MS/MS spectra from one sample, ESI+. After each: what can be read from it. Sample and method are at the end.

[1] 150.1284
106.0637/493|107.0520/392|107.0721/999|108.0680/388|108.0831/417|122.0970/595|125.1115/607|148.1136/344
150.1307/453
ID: Best ion formula, uncertain: C10H16N+. A better scan would help confirm this. Eluted at 11.7 min.

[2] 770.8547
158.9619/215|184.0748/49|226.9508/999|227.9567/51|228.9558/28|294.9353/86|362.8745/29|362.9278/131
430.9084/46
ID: Likely salt cluster ion: C11H7O18F6Na10+. Eluted at 11.5 min.

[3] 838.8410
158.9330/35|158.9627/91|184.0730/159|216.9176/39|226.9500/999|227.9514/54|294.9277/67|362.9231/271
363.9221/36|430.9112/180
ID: Likely salt cluster ion: C12H8O20F6Na11+. Eluted at 10.8 min.

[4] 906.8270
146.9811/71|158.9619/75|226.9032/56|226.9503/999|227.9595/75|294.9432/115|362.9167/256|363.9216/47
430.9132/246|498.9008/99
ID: Likely salt cluster ion: C13H9O22F6Na12+. A better scan would help confirm this. Eluted at 11.0 min.

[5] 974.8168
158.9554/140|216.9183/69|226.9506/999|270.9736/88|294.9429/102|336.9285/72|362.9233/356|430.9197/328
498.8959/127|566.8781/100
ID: Best ion formula, uncertain: C63H108NO6+. A better scan would help confirm this. Some main peaks are unassigned, so the spectrum may be mixed. Eluted at 10.5 min.

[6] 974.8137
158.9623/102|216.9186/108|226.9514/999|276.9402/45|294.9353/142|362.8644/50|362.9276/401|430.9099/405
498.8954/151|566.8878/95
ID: Likely salt cluster ion: C14H14O28Na15+. Eluted at 10.7 min.

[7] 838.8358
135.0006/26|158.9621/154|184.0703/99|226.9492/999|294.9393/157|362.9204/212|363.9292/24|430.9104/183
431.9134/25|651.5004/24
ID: Likely salt cluster ion: C12H8O20F6Na11+. Eluted at 11.3 min.

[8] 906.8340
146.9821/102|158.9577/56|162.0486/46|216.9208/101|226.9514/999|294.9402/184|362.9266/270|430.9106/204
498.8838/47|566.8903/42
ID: Likely salt cluster ion: C13H9O22F6Na12+. A better scan would help confirm this. Eluted at 10.4 min.

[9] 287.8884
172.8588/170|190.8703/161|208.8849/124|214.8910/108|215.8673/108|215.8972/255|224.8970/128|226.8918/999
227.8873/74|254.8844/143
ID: Best ion formula, uncertain: C7HCl2NNaO4S+. A better scan would help confirm this. Some main peaks are unassigned, so the spectrum may be mixed. Eluted at 12.6 min.

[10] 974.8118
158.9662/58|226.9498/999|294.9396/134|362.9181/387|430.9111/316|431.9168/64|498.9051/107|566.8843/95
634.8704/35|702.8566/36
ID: Likely salt cluster ion: C14H14O28Na15+. Eluted at 11.9 min.

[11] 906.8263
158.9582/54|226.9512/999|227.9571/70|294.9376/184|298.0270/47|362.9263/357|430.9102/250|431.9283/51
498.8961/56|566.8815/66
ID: Likely salt cluster ion: C13H13O26Na14+. Eluted at 11.5 min.

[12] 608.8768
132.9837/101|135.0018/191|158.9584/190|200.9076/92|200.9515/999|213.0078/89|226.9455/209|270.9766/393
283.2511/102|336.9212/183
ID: Reads as inorganic or metal-containing ion. Eluted at 10.5 min.

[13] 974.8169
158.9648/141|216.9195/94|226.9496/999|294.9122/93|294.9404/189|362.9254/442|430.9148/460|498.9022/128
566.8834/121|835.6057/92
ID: Likely salt cluster ion: C14H14O28Na15+. Eluted at 10.5 min.

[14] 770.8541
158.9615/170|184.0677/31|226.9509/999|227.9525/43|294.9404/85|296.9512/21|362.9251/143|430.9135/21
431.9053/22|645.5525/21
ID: Likely salt cluster ion: C11H7O18F6Na10+. Eluted at 11.0 min.

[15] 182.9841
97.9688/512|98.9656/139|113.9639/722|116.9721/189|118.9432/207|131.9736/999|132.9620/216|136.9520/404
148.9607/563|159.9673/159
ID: Reads as inorganic or metal-containing ion. Eluted at 12.5 min.

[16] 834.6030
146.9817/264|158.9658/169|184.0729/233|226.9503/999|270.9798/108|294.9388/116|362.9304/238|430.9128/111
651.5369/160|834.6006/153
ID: Best ion formula, uncertain: C48H85NO8P+. A better scan would help confirm this. Some main peaks are unassigned, so the spectrum may be mixed. Eluted at 12.1 min.

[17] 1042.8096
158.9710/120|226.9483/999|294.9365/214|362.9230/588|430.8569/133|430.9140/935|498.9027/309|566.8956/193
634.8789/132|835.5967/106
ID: Likely salt cluster ion: C15H13O28F3Na15+. Eluted at 10.9 min.

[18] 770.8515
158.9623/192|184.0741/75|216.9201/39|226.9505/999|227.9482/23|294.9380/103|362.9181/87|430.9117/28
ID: Likely salt cluster ion: C11H7O18F6Na10+. Eluted at 12.1 min.

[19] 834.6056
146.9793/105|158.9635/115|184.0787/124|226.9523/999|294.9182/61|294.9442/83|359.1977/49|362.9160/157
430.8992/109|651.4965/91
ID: Best ion formula, uncertain: C48H85NO8P+. Another ion of the same compound would help confirm this. Some main peaks are unassigned, so the spectrum may be mixed. Eluted at 11.4 min.

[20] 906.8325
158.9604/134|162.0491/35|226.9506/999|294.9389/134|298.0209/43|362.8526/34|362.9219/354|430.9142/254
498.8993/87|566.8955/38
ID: Likely salt cluster ion: C13H13O26Na14+. A better scan would help confirm this. Eluted at 12.0 min.

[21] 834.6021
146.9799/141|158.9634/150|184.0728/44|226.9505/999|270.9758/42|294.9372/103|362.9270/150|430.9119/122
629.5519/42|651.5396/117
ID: Composition C48H85NO8P+; not identified further. Another ion of the same compound would help confirm this. Some main peaks are unassigned, so the spectrum may be mixed. Eluted at 12.0 min.

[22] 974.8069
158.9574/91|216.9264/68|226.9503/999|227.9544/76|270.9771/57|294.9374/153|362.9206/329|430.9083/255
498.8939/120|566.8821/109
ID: Best ion formula, uncertain: C63H108NO6+. A better scan would help confirm this. Some main peaks are unassigned, so the spectrum may be mixed. Eluted at 10.6 min.

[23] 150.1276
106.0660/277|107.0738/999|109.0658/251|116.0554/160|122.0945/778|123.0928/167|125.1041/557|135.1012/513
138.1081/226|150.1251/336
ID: Composition C10H16N+; not identified further. A better scan would help confirm this. Some main peaks are unassigned, so the spectrum may be mixed. Eluted at 12.0 min.

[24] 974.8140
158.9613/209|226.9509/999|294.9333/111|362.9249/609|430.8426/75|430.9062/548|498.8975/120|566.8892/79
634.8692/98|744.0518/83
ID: Likely salt cluster ion: C14H14O28Na15+. Eluted at 10.8 min.

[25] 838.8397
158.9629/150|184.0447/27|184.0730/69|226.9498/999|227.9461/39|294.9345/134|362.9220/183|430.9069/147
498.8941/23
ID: Likely salt cluster ion: C12H8O20F6Na11+. Eluted at 11.9 min.

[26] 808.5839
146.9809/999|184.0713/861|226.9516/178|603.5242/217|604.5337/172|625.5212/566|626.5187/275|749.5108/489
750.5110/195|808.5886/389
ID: Best ion formula, uncertain: C44H84NNaO8P+. Likely class: Glycerophospholipids. Eluted at 12.1 min.
Annotated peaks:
- 808.5886 C44H84NNaO8P+ (precursor)
- 749.5108 C41H75NaO8P+ (C3H9N lost)
- 146.9809 C2H5NaO4P+

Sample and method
Source given for the study: animalia
Instrument: maXis
Preparation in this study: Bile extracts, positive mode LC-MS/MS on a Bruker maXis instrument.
Material: bile
Method: positive mode LC-MS/MS, maXis
Title: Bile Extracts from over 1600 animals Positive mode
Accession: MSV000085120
